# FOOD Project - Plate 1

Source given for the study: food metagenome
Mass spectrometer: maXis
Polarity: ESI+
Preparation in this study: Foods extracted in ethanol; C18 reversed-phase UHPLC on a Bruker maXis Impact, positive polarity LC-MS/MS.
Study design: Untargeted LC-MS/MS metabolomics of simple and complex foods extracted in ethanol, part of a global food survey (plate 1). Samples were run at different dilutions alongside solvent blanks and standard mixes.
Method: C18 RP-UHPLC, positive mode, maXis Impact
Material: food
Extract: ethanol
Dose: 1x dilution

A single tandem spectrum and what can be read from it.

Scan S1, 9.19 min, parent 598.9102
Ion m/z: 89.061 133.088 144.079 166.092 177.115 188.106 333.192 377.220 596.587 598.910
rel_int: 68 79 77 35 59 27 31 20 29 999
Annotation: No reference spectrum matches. Formula: undetermined. By mass alone: 89.061 C4H9O2+. Possible markers: 89.061 (polyethylene glycol unit).
